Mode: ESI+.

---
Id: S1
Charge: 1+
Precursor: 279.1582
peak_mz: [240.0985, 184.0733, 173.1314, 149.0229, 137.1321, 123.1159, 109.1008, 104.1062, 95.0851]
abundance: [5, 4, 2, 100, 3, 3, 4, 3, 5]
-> [M+H]+ of C16H22O4; a weak lead is Dibutyl phthalate, CCCCOC(=O)c1ccccc1C(=O)OCCCC or something close to it. Class: Benzene and substituted derivatives. tR 6.8 min.
Possible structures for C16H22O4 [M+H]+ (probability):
  0.51 Dibutyl phthalate, CCCCOC(=O)c1ccccc1C(=O)OCCCC
  0.07 Diisobutyl phthalate, CC(C)COC(=O)c1ccccc1C(=O)OCC(C)C
  0.05 MEHP, CCCCC(CC)COC(=O)c1ccccc1C(=O)O
  0.37 none of these
Peaks:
  m/z 95.0851 C7H11+
  m/z 149.0229 C8H5O3+

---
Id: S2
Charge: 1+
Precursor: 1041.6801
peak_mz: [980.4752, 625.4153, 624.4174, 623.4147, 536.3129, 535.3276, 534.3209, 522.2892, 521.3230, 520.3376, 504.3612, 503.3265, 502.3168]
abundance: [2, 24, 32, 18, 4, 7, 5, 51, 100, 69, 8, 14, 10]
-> Ion formula probably C52H101N2O14P2+. What was isolated is the M+2 isotope of that ion. tR 6.9 min.

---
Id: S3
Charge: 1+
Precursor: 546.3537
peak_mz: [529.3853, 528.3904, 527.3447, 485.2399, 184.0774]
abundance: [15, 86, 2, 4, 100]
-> Ion formula C28H53NO7P+; adduct and structure open. This scan alone may not settle the call. Some main peaks are unassigned, so the spectrum may be mixed. tR 7.0 min.

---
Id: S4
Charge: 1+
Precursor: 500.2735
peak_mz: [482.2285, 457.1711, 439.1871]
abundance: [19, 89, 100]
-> Ion formula C23H44NNaO7P+; adduct and structure open. This scan alone may not settle the call. Some main peaks are unassigned, so the spectrum may be mixed. tR 7.0 min.

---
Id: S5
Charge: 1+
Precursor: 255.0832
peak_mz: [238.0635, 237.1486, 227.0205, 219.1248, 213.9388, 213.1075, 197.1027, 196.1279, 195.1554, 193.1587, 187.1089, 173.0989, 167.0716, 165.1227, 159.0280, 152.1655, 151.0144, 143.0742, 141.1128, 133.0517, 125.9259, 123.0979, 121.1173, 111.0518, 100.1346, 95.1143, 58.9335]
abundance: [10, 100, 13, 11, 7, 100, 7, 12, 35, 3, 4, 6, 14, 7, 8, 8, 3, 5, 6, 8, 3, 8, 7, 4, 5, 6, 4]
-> Low-mass fragments fit 141.1128 C6H13N4+. No formula scored well. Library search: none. tR 7.1 min.

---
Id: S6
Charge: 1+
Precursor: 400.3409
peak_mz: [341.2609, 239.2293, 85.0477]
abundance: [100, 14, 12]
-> Ion formula C23H46NO4+; adduct and structure open. Some main peaks are unassigned, so the spectrum may be mixed. tR 7.2 min.

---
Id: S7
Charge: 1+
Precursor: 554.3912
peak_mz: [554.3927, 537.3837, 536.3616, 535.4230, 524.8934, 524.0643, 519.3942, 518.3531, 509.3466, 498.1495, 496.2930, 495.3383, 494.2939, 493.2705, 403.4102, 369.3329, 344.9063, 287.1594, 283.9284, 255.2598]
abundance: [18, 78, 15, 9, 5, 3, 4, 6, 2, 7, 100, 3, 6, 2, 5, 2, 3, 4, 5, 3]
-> Ion formula probably C26H57N3O7P+. This scan alone may not settle the call. Some main peaks are unassigned, so the spectrum may be mixed. tR 7.2 min.

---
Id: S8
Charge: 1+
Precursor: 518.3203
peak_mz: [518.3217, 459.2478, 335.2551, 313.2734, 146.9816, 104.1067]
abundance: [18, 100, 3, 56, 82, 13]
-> Tentatively the lipid LPC 16:0 (C24H50NO7P, [M+Na]+). tR 7.3 min.
Peaks:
  m/z 104.1067 C5H14NO+
  m/z 146.9816 C2H5NaO4P+
  m/z 313.2734 C19H37O3+
  m/z 459.2478 C21H41NaO7P+ (loss of C3H9N)
  m/z 518.3217 C24H50NNaO7P+ precursor

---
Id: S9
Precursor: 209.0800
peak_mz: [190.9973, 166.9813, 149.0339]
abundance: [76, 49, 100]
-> Ion formula probably C11H13O4+. This scan alone may not settle the call. Some main peaks are unassigned, so the spectrum may be mixed. tR 7.3 min.

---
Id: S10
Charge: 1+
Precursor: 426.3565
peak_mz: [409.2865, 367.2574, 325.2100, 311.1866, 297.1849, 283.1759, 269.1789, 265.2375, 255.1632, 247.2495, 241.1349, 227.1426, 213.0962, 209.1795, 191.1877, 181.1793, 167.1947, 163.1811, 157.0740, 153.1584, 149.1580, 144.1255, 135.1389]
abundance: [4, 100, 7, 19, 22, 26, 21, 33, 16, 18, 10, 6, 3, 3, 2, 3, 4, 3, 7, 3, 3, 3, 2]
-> Ion formula C25H48NO4+; adduct and structure open. This scan alone may not settle the call. tR 7.4 min.

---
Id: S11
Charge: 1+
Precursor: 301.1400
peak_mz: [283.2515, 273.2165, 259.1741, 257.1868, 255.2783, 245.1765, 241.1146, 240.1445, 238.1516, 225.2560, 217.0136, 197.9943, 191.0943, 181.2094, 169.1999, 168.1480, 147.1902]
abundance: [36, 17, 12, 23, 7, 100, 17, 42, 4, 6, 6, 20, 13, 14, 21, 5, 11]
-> Ion formula C16H22NaO4+; adduct and structure open. This ion alone may not settle the call. tR 7.4 min.

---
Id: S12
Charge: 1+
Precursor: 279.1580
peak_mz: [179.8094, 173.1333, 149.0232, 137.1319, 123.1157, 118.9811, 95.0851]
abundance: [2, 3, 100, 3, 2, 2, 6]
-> [M+H]+ of C16H22O4; a weak lead is Dibutyl phthalate, CCCCOC(=O)c1ccccc1C(=O)OCCCC or something close to it. Class: Benzene and substituted derivatives. tR 7.5 min.
Possible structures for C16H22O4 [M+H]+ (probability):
  0.51 Dibutyl phthalate, CCCCOC(=O)c1ccccc1C(=O)OCCCC
  0.07 Diisobutyl phthalate, CC(C)COC(=O)c1ccccc1C(=O)OCC(C)C
  0.05 MEHP, CCCCC(CC)COC(=O)c1ccccc1C(=O)O
  0.37 none of these
Peaks:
  m/z 95.0851 C7H11+
  m/z 149.0232 C8H5O3+

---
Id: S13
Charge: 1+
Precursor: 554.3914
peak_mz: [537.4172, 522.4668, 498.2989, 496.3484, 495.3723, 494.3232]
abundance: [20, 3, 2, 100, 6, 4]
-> Ion formula probably C26H57N3O7P+. This scan alone may not settle the call. tR 7.6 min.
Peaks:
  m/z 496.3484 C23H51N3O6P+ (loss of C3H6O)

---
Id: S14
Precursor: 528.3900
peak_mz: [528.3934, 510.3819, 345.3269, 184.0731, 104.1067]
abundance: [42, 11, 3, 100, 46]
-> Precursor loses H2O to 510.3819. Low-mass fragments fit 104.1067 C5H14NO+. Formula candidates: C28H55N3O4P+ (94% of fragment height). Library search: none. tR 7.7 min.

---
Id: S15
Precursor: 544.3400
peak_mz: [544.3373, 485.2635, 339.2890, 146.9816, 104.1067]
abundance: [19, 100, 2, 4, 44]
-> Probably LPC 20:4, C28H50NO7P, as [M+H]+. tR 7.7 min.
Peaks:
  m/z 104.1067 C5H14NO+
  m/z 485.2635 C25H42O7P+ (loss of C3H9N)
  m/z 544.3373 C28H51NO7P+ precursor

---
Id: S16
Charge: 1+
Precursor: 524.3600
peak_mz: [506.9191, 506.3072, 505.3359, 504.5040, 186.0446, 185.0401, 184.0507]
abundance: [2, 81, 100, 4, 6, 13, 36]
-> Ion formula C26H53NO7P+; adduct and structure open. What was isolated is the M+2 isotope of that ion. tR 7.7 min.

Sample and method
Source: Homo sapiens
Acquired on: LTQ Velos ETD
This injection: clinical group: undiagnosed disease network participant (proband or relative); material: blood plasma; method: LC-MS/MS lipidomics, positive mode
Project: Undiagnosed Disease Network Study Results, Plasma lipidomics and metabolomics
